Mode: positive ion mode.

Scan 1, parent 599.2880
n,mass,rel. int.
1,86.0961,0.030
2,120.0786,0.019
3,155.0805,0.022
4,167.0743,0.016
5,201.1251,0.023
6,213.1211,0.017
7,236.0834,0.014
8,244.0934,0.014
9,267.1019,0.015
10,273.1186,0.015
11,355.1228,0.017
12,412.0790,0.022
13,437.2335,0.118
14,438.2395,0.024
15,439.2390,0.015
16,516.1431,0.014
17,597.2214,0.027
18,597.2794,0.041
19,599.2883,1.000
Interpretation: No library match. Formula: undetermined. Mass differences fit C6H10O5 to 437.2335. Small ions: 86.0961 C5H12N+. tR 169 s.

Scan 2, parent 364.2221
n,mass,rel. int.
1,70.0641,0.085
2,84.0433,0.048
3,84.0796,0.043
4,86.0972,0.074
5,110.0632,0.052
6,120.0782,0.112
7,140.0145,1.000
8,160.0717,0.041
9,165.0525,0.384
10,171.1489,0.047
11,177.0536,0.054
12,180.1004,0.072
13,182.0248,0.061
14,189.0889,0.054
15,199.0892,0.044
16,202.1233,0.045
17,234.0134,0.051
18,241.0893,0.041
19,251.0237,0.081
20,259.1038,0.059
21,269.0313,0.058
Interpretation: Composition C19H30N3O4+; not identified further. This scan alone may not settle the call. tR 183 s.

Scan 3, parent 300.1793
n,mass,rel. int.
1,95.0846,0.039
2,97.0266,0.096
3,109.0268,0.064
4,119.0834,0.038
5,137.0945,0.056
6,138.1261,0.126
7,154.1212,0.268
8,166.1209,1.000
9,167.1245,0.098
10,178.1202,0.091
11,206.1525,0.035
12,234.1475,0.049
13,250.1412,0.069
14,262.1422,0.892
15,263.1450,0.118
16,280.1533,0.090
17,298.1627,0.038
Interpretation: Ion formula probably C15H26NO5+. Estimated probability 0.84. tR 184 s.
Peak formulas, by exact mass: m/z 250.1412 C14H20NO3+ (CH6O2 lost); m/z 234.1475 C14H20NO2+ (CH6O3 lost); m/z 178.1202 C11H16NO+; m/z 166.1209 C10H16NO+; m/z 154.1212 C9H16NO+; m/z 138.1261 C9H16N+; m/z 137.0945 C9H13O+; m/z 109.0268 C6H5O2+; m/z 97.0266 C5H5O2+

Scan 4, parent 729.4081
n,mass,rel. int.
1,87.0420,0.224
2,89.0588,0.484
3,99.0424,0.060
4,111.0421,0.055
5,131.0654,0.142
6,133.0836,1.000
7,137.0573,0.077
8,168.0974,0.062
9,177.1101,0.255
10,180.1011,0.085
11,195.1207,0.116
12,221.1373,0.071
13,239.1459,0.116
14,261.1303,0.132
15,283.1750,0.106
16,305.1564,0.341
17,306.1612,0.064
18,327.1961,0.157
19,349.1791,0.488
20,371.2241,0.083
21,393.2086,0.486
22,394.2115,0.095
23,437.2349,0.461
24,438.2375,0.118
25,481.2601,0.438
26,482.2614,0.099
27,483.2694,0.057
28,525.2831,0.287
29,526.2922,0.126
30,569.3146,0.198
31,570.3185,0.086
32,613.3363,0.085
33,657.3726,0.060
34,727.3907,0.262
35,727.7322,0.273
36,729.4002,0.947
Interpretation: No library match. Formula: undetermined. Small ions: 89.0588 C4H9O2+, 87.0420 C4H7O2+. tR 250 s.

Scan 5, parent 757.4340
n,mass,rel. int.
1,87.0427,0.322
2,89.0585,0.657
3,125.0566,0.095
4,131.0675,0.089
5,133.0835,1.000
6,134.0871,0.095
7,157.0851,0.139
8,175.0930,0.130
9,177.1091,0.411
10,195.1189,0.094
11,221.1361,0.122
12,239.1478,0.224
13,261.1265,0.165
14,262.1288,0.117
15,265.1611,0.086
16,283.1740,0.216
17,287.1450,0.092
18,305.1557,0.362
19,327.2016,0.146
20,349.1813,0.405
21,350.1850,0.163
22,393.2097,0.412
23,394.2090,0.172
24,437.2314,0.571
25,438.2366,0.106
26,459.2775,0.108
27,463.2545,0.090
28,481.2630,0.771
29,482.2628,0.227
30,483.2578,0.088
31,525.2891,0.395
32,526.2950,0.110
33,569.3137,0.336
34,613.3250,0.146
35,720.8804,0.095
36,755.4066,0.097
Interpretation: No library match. Formula: undetermined. Small ions: 157.0851 C8H13O3+, 89.0585 C4H9O2+, 87.0427 C4H7O2+. tR 253 s.

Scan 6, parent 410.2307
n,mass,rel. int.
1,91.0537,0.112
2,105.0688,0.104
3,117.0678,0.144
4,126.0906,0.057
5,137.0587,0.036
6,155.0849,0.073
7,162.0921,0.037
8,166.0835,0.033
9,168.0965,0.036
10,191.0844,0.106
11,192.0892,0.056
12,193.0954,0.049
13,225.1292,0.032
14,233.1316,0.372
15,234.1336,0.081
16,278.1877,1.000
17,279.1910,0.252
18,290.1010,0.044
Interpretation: Ion formula probably C25H32NO4+. Estimated probability 0.52. tR 260 s.
Peak formulas, by exact mass: m/z 278.1877 C20H24N+; m/z 233.1316 C18H17+; m/z 191.0844 C15H11+; m/z 155.0849 C12H11+; m/z 126.0906 C7H12NO+; m/z 117.0678 C9H9+; m/z 105.0688 C8H9+; m/z 91.0537 C7H7+

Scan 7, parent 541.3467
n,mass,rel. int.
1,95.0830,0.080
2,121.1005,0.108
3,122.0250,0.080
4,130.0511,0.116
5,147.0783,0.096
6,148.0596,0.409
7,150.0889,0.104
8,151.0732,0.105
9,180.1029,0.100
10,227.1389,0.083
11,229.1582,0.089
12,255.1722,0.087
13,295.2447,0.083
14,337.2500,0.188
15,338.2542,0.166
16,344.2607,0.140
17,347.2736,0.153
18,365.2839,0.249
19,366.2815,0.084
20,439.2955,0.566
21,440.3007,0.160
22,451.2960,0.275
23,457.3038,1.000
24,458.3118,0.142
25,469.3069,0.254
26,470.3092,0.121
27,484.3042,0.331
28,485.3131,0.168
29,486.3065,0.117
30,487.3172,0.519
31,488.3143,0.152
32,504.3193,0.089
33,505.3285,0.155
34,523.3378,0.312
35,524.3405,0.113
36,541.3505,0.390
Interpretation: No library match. Formula: undetermined. Small ions: 121.1005 C9H13+. tR 280 s.

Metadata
Sample origin: Homo sapiens
Mass spectrometer: maXis
Preparation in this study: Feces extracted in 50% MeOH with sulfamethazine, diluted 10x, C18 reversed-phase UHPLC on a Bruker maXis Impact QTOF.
Method: C18 RP-UHPLC, Bruker maXis Impact
Material: feces
Clinical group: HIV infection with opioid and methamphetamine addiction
Extract: 50% methanol
Treatment: no buffer
Dataset: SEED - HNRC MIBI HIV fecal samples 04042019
Tags: CMI, SEED, HIV, fecal, Human
